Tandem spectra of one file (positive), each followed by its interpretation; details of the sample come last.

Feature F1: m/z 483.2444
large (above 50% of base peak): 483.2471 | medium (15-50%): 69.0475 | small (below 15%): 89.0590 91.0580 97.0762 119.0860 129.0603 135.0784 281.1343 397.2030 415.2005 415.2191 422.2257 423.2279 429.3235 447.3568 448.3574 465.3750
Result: Small ions: 119.0860 C9H11+, 89.0590 C4H9O2+. Formula: undetermined. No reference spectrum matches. Eluted at 0.6 min.

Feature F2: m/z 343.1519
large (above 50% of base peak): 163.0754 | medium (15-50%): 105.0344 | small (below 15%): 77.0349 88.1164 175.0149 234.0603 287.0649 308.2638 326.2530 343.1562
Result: Best ion formula, uncertain: C20H23O5+. Another ion of the same compound would help confirm this. Eluted at 0.9 min.
Annotated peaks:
  105.0344 = C7H5O+
  163.0754 = C10H11O2+ loss of C10H12O3
  343.1562 = precursor

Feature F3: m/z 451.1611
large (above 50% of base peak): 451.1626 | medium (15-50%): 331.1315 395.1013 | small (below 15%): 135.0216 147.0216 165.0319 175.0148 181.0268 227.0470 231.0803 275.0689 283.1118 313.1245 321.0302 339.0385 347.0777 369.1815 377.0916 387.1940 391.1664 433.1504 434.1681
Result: Neutral losses: H2O to 433.1504, C4H8 to 395.1013. Candidate ion formulas, none certain: C21H28N2O7P+ (91% of fragment height). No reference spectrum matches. Eluted at 0.8 min.

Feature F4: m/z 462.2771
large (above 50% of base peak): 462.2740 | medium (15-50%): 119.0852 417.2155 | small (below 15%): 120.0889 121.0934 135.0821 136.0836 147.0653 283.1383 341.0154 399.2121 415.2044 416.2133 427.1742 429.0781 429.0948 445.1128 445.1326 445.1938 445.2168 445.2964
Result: Best ion formula, uncertain: C28H36N3O3+. This scan alone may not settle the call. Eluted at 0.6 min.
Annotated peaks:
  119.0852 = C9H11+
  417.2155 = C26H29N2O3+ loss of C2H7N
  462.2740 = precursor

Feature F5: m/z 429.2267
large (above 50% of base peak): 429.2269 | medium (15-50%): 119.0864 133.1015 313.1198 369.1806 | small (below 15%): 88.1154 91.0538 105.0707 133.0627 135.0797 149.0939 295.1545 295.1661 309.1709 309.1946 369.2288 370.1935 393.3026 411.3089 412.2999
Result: C25H33O6+; most likely C25H32O6 as [M+H]+. No structure assigned. Eluted at 0.7 min.
Annotated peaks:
  91.0538 = C7H7+
  105.0707 = C8H9+
  119.0864 = C9H11+
  133.1015 = C10H13+
  135.0797 = C9H11O+
  295.1545 = C16H23O5+ loss of C9H10O
  309.1709 = C17H25O5+ loss of C8H8O
  313.1198 = C22H17O2+ loss of C3H16O4
  429.2269 = precursor
Chance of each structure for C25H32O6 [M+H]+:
  Cc1ccc(C2OC3COC(c4ccc(C(C)C)cc4)OC3C(C(O)CO)O2)cc1C 0.12
  Cc1ccc(C2OCC3OC(c4ccc(C(C)C)cc4)OC(C(O)CO)C3O2)cc1C 0.06
  none of these 0.82

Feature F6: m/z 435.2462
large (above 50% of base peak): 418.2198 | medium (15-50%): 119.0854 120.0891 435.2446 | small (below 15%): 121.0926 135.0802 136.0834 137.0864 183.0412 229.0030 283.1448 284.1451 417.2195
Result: Neutral losses: NH3 to 418.2198. Small ions: 119.0854 C9H11+. Formula: undetermined. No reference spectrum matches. Eluted at 0.6 min.

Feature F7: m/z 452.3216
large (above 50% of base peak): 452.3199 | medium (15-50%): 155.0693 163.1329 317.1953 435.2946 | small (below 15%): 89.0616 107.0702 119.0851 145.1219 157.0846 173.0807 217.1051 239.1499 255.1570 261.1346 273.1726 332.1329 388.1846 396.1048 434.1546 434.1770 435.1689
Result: Neutral losses: NH3 to 435.2946. Small ions: 163.1329 C8H19O3+, 119.0851 C9H11+. Formula: undetermined. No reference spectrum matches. Eluted at 0.8 min.

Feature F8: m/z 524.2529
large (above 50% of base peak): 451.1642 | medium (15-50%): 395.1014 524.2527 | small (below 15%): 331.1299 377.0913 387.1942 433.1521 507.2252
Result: Formula: undetermined. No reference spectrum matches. Eluted at 0.9 min.

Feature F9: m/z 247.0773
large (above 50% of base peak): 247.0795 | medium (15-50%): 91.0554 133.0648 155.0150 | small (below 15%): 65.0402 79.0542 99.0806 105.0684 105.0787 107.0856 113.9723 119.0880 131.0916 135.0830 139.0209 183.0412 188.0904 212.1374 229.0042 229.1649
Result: Best ion formula, uncertain: C14H15O2S+. Eluted at 0.6 min.
Annotated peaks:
  79.0542 = C6H7+ loss of C8H8O2S
  99.0806 = C6H11O+ loss of C8H4OS
  107.0856 = C8H11+ loss of C6H4O2S
  133.0648 = C9H9O+ loss of C5H6OS
  139.0209 = C7H7OS+ loss of C7H8O
  155.0150 = C7H7O2S+ loss of C7H8
  247.0795 = precursor
Chance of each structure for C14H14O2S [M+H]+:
  1-methyl-4-(4-methylphenyl)sulfonylbenzene, Cc1ccc(S(=O)(=O)c2ccc(C)cc2)cc1 0.38
  none of these 0.62

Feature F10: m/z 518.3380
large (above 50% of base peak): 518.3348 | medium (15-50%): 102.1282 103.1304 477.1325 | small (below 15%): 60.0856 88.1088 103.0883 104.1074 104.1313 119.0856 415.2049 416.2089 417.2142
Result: Small ions: 119.0856 C9H11+, 104.1074 C5H14NO+, 102.1282 C6H16N+. Formula: undetermined. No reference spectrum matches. Eluted at 0.6 min.

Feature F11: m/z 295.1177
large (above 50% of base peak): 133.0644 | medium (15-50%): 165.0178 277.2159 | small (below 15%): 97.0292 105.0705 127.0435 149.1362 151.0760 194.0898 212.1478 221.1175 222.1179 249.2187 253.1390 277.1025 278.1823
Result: Neutral losses: C6H10O5 to 133.0644. Candidate ion formulas, none certain: C15H19O6+ (44% of fragment height). Top candidate: [M+H]+ of C15H18O6. Under C15H19O6+: main product ions: 221.1175 C13H17O3+, 165.0178 C8H5O4+, 151.0760 C9H11O2+, 133.0644 C9H9O+, 105.0705 C8H9+, 97.0292 C5H5O2+. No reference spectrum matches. Eluted at 0.8 min.

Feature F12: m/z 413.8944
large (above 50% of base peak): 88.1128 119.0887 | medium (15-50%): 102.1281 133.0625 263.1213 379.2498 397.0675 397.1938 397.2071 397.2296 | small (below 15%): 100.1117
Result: Likely inorganic or metal-containing ion. This scan alone may not settle the call. Eluted at 0.6 min.

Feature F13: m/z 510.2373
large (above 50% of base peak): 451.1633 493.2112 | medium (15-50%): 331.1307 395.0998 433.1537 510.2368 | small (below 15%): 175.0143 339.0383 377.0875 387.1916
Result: C22H42NO8P2+; most likely C22H38O8P2 as [M+NH4]+. No structure assigned. This scan alone may not settle the call. Eluted at 0.8 min.
Annotated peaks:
  395.0998 = C15H25O8P2+ loss of C7H17N
  433.1537 = C19H31O7P2+ loss of C3H11NO
  451.1633 = C19H33O8P2+ loss of C3H9N
  493.2112 = C22H39O8P2+ loss of NH3
  510.2368 = precursor

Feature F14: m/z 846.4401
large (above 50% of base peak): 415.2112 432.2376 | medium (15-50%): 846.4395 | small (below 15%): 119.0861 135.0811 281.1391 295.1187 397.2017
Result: Small ions: 135.0811 C9H11O+, 119.0861 C9H11+. Formula: undetermined. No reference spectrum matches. Eluted at 0.6 min.

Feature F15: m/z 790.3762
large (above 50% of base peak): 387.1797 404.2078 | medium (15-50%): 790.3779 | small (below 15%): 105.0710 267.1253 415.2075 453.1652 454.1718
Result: Best ion formula, uncertain: C44H56NO12+. Another ion of the same compound would help confirm this. Eluted at 0.5 min.
Annotated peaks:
  105.0710 = C8H9+
  387.1797 = C22H27O6+
  404.2078 = C22H30NO6+
  454.1718 = C21H28NO10+
  790.3779 = precursor

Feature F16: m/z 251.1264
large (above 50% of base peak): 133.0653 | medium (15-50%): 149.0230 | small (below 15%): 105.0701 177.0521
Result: C14H19O4+; most likely C14H18O4 as [M+H]+. No structure assigned. Eluted at 0.9 min.
Annotated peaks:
  105.0701 = C8H9+ loss of C6H10O4
  133.0653 = C9H9O+ loss of C5H10O3
  149.0230 = C8H5O3+ loss of C6H14O

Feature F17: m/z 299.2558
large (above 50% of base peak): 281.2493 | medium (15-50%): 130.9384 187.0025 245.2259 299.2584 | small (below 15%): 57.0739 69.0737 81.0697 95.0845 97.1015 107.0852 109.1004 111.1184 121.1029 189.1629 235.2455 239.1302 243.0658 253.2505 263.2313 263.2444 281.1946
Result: C18H35O3+; most likely C18H34O3 as [M+H]+. No structure assigned. This scan alone may not settle the call. Eluted at 0.9 min.
Annotated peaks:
  81.0697 = C6H9+
  95.0845 = C7H11+
  97.1015 = C7H13+
  107.0852 = C8H11+ loss of C10H24O3
  109.1004 = C8H13+ loss of C10H22O3
  245.2259 = C18H29+ loss of 3 H2O
  281.2493 = C18H33O2+ loss of H2O
  299.2584 = precursor
Chance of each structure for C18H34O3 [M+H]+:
  10-Oxooctadecanoic acid, CCCCCCCCC(=O)CCCCCCCCC(=O)O 0.10
  12-Oxooctadecanoic acid, CCCCCCC(=O)CCCCCCCCCCC(=O)O 0.06
  4-Oxooctadecanoic acid, CCCCCCCCCCCCCCC(=O)CCC(=O)O 0.03
  none of these 0.81

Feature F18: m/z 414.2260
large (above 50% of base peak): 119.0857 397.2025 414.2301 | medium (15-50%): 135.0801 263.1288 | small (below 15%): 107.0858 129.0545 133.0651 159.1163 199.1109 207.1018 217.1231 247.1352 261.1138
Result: C24H32NO5+; most likely C24H28O5 as [M+NH4]+. No structure assigned. Eluted at 0.8 min.
Annotated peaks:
  107.0858 = C8H11+
  119.0857 = C9H11+
  129.0545 = C6H9O3+
  133.0651 = C9H9O+
  135.0801 = C9H11O+
  199.1109 = C14H15O+
  207.1018 = C12H15O3+
  263.1288 = C15H19O4+ loss of C9H13NO
  397.2025 = C24H29O5+ loss of NH3
  414.2301 = precursor

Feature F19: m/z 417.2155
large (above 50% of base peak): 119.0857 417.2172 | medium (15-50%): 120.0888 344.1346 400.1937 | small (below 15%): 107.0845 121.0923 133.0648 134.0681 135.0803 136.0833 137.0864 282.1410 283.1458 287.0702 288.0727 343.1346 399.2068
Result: Candidate ion formulas, none certain: C23H30FN2O4+ (79% of fragment height). Top candidate: [M+H]+ of C23H29FN2O4. Under C23H30FN2O4+: peaks explained: 400.1937 C23H27FNO4+, 399.2068 C23H28FN2O3+, 343.1346 C20H20FO4+, 135.0803 C9H11O+, 107.0845 C8H11+. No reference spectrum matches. Eluted at 0.9 min.

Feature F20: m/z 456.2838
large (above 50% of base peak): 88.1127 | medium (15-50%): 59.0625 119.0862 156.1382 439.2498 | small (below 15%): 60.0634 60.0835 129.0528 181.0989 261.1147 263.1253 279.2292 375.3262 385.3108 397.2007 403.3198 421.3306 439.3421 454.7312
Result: Small ions: 119.0862 C9H11+, 88.1127 C5H14N+. Formula: undetermined. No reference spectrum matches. Eluted at 0.9 min.

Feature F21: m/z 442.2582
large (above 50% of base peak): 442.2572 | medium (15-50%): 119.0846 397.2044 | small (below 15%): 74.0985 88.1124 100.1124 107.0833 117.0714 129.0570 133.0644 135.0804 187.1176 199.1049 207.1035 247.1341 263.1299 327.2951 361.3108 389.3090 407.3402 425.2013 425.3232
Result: Small ions: 100.1124 C6H14N+, 88.1124 C5H14N+. Formula: undetermined. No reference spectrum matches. Eluted at 0.8 min.

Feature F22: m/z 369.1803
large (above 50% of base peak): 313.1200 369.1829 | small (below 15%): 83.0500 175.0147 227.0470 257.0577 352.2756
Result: Best ion formula, uncertain: C21H25N2O4+. Eluted at 0.8 min.
Annotated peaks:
  83.0500 = C5H7O+
  313.1200 = C17H17N2O4+ loss of C4H8
  369.1829 = precursor

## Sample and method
Sample origin: Homo sapiens
Run details: clinical group: scleroderma, high risk, normal pulmonary pressures; method: reversed-phase LC-MS, positive mode, QTOF; material: plasma; treatment: rest
Title: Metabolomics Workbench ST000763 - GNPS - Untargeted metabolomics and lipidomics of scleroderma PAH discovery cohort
